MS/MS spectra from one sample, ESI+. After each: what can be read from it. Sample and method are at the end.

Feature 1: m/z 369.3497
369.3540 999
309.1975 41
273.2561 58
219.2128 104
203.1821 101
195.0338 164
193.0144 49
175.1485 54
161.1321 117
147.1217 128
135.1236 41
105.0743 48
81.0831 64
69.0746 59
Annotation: Ion formula probably C27H45+. A better scan would help confirm this. Retention 679 s.

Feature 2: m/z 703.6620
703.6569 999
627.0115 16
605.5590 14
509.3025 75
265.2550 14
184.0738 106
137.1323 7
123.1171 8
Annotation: By mass alone: 137.1323 C10H17+, 123.1171 C9H15+. Formula: undetermined. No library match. Retention 702 s.

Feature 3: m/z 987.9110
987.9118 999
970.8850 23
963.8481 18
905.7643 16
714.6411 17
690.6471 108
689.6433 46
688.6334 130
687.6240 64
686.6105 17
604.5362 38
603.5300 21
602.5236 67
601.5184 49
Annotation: Ion formula probably C63H120NO6+. The selected precursor is its M+1 isotope peak. Retention 721 s.

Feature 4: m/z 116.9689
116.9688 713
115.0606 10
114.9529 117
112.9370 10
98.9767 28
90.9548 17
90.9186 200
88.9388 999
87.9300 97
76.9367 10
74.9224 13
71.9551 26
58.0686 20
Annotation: Likely inorganic or metal-containing ion. Estimated probability 0.80. Retention 725 s.

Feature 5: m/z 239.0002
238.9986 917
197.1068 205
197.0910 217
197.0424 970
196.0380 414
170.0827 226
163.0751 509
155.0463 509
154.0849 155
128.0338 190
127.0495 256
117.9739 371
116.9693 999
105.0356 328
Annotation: Formula: undetermined. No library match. Retention 735 s.

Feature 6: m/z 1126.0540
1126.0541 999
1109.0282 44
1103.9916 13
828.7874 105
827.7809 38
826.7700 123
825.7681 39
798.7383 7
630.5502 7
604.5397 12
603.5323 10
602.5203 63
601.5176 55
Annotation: Ion formula probably C73H138NO6+. The selected precursor is its M+1 isotope peak. Retention 757 s.

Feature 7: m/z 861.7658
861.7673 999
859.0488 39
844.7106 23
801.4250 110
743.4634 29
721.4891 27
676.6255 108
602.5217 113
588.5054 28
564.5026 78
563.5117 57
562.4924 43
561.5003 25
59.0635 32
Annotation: Ion formula probably C53H101N2O6+. Another ion of the same compound would help confirm this. Retention 768 s.

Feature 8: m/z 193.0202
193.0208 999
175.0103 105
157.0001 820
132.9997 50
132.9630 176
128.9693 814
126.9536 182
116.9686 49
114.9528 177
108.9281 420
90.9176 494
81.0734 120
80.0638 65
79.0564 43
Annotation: Likely inorganic or metal-containing ion. Estimated probability 0.80. Retention 780 s.

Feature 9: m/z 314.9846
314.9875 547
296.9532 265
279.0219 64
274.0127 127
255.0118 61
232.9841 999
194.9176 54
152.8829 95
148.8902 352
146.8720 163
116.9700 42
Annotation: Likely inorganic or metal-containing ion. Estimated probability 0.65. Retention 822 s.

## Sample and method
Organism listed for the study: Homo sapiens/Rattus norvegicus
Run details: method: QTOF positive mode
Study: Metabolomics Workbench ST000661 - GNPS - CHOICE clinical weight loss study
